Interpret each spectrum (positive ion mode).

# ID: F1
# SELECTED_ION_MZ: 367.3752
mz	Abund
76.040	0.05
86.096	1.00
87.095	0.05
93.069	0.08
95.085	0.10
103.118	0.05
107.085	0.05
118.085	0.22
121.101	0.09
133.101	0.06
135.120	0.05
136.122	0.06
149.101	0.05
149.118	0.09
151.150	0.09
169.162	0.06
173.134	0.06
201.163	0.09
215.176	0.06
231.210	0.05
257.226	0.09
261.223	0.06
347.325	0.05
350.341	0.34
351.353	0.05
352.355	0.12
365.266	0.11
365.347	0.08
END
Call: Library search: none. No formula scored well. Fragments with one fitting formula: 133.101 C10H13+, 121.101 C9H13+, 95.085 C7H11+, 93.069 C7H9+, 86.096 C5H12N+. Retention 7.3 min.

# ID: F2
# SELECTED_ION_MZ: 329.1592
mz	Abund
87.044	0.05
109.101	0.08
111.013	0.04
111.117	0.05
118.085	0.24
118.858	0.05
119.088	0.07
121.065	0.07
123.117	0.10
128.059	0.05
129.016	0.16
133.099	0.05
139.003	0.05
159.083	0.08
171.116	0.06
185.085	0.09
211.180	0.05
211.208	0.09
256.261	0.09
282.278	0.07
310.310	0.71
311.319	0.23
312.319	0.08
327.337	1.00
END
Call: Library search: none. No formula scored well. Fragments with one fitting formula: 111.117 C8H15+, 109.101 C8H13+, 87.044 C4H7O2+. Retention 6.9 min.

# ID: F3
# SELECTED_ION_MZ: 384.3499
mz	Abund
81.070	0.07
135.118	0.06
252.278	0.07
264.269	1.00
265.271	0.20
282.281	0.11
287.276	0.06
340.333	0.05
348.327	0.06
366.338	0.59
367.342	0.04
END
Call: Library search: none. No formula scored well. Mass differences fit H2O to 366.338. Fragments with one fitting formula: 81.070 C6H9+. Retention 7.1 min.

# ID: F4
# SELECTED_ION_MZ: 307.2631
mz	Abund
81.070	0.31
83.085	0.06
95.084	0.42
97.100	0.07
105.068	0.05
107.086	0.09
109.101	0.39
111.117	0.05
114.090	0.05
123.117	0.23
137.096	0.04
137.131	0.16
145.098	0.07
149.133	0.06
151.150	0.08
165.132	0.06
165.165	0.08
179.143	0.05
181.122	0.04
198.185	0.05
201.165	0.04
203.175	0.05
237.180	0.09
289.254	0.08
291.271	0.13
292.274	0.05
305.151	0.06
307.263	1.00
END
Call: Composition C20H35O2+; not identified further. A better scan would help confirm this. Retention 7.5 min.
Peak formulas, by exact mass: 81.070 = C6H9+ | 83.085 = C6H11+ | 95.084 = C7H11+ | 97.100 = C7H13+ | 107.086 = C8H11+ | 109.101 = C8H13+ | 111.117 = C8H15+ | 123.117 = C9H15+ | 137.096 = C9H13O+ | 149.133 = C11H17+ | 179.143 = C12H19O+ | 181.122 = C11H17O2+ | 307.263 = C20H35O2+ (precursor)

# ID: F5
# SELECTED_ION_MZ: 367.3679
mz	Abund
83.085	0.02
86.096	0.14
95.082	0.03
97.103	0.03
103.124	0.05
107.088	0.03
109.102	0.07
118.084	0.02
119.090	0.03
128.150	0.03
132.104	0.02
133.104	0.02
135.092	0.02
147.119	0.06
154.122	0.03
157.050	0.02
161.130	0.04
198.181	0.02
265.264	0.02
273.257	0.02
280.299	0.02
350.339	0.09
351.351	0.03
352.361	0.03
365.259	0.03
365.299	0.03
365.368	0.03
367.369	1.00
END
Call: Tentatively the lipid FA 18:1 amide of cadaverine (C23H46N2O, [M+H]+). Retention 7.3 min.

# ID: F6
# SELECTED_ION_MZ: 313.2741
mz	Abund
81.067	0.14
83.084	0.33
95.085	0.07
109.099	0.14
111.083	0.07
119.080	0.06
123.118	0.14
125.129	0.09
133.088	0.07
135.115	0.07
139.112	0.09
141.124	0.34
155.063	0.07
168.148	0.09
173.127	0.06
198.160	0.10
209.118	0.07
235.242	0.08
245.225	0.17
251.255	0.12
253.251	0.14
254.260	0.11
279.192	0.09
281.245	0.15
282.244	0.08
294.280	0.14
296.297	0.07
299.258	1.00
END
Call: Ion formula probably C19H37O3+. Retention 7.6 min.
Peak formulas, by exact mass: 83.084 = C6H11+ | 95.085 = C7H11+ | 139.112 = C9H15O+ | 235.242 = C17H31+ (C2H6O3 lost) | 245.225 = C18H29+ (CH8O3 lost) | 299.258 = C18H35O3+ (CH2 lost)

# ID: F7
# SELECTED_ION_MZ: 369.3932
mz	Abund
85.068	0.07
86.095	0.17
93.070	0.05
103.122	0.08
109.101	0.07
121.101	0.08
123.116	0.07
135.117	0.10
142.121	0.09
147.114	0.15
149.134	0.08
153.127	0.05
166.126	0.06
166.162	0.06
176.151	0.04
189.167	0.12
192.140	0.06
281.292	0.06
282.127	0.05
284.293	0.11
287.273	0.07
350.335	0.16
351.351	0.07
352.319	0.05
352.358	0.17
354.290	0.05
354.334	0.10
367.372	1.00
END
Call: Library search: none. No formula scored well. Fragments with one fitting formula: 153.127 C10H17O+, 135.117 C10H15+, 123.116 C9H15+, 109.101 C8H13+. Retention 7.1 min.

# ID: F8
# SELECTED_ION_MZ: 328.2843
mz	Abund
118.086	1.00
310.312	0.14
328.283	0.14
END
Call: Tentatively Val-C14:0, CCCCCCCCCCCCCC(=O)NC(C(=O)O)C(C)C or a related isomer (C19H37NO3, [M+H]+). A better scan would help confirm this. Retention 6.8 min.
Chance of each structure for C19H37NO3 [M+H]+: Val-C14:0, CCCCCCCCCCCCCC(=O)NC(C(=O)O)C(C)C (18%) | not listed (82%)
Peak formulas, by exact mass: 118.086 = C5H12NO2+ | 328.283 = C19H38NO3+ (precursor)

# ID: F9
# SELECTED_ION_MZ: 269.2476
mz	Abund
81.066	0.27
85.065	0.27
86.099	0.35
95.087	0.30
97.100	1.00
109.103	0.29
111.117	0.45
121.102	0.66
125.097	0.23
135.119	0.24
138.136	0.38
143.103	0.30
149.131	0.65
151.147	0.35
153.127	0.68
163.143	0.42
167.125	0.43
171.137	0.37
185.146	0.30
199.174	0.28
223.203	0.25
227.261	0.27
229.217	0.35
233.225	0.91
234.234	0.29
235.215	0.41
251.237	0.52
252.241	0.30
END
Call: Composition C17H33O2+; not identified further. Retention 7.6 min.

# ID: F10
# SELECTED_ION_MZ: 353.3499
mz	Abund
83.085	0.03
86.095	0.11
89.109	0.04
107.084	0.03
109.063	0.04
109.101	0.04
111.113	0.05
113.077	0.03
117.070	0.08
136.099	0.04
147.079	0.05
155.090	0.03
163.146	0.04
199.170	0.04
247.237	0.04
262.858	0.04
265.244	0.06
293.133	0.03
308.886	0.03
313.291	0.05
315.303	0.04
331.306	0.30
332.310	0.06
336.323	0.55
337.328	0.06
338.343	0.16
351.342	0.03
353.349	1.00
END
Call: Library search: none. No formula scored well. Mass differences fit NH3 to 336.323. Fragments with one fitting formula: 109.101 C8H13+, 83.085 C6H11+. Retention 7.1 min.

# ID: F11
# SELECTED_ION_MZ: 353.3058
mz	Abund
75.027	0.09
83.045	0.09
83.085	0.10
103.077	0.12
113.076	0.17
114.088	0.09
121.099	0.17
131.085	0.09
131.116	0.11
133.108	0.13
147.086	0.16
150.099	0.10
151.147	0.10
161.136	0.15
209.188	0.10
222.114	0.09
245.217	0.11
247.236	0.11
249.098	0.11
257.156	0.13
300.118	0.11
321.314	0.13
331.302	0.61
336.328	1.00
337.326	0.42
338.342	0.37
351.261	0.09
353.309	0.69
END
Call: Ion formula probably C22H41O3+. Possibly formed in the source. Retention 7.2 min.

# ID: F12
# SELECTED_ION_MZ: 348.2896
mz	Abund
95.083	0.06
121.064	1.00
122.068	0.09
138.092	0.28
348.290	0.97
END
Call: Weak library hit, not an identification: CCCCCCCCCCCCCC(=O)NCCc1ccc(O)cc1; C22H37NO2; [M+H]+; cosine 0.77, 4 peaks. Candidate ion formulas, none certain: C22H38NO2+ 0.31. Fragments with one fitting formula: 121.064 C8H9O+. Retention 6.8 min.

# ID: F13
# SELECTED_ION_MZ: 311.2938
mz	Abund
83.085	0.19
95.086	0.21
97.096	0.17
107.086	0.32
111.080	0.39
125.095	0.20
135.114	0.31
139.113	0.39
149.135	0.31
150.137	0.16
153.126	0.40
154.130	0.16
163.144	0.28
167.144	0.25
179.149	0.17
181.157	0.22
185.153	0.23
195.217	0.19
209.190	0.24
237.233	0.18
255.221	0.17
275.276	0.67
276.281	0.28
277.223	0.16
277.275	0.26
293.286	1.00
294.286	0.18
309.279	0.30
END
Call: Ion formula probably C20H39O2+. Possibly formed in the source. Retention 7.1 min.

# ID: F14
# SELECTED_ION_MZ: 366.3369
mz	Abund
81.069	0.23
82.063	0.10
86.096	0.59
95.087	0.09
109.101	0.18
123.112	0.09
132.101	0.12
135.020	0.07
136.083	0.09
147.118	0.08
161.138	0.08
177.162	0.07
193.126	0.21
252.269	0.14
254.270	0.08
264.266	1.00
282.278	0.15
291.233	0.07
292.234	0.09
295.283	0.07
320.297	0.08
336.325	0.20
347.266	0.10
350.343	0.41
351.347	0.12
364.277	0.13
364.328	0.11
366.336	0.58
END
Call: Ion formula probably C23H44NO2+. Retention 7.1 min.

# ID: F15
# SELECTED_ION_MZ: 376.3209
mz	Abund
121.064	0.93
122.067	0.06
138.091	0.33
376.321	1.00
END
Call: Likely formula C24H41NO2 ([M+H]+, ion C24H42NO2+). A better scan would help confirm this. Retention 7.4 min.
Peak formulas, by exact mass: 121.064 = C8H9O+ | 138.091 = C8H12NO+ | 376.321 = C24H42NO2+ (precursor)

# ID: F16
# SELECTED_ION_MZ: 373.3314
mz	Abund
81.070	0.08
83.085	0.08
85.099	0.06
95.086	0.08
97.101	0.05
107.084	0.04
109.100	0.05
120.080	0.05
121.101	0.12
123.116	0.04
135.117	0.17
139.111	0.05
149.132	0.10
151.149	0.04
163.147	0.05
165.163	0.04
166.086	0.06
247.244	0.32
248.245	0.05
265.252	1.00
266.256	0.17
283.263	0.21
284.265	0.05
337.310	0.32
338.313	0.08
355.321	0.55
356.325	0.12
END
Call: Composition C22H45O4+; not identified further. Some main peaks are unassigned, so the spectrum may be mixed. Retention 7.1 min.

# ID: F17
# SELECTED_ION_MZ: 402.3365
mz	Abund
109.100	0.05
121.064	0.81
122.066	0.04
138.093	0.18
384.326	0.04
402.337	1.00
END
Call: Composition C26H44NO2+; not identified further. A better scan would help confirm this. Retention 7.5 min.
Peak formulas, by exact mass: 109.100 = C8H13+ | 121.064 = C8H9O+ | 384.326 = C26H42NO+ (H2O lost) | 402.337 = C26H44NO2+ (precursor)

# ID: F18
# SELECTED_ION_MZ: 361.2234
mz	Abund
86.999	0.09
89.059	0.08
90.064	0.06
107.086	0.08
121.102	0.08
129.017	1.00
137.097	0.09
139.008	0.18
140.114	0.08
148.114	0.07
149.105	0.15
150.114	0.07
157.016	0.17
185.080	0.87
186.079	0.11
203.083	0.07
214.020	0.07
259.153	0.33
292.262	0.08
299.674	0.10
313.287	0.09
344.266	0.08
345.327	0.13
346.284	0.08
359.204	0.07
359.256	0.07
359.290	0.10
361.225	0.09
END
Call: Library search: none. No formula scored well. Fragments with one fitting formula: 107.086 C8H11+, 89.059 C4H9O2+. Retention 6.8 min.

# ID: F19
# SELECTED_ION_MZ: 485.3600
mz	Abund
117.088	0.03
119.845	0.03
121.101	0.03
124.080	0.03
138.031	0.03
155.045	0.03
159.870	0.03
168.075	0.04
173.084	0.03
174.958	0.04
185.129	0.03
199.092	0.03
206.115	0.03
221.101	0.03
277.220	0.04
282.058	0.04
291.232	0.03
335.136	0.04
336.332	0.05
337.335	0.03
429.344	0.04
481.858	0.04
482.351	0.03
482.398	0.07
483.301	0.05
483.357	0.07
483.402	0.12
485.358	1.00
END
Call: Ion formula probably C29H50NaO4+. Another ion of the same compound would help confirm this. Retention 7.5 min.

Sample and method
Organism or sample type: Homo sapiens
Instrument: maXis
Study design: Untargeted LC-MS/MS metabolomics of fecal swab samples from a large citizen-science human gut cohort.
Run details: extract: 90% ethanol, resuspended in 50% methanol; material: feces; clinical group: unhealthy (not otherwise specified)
Title: AmericanGut3K dataset
Accession: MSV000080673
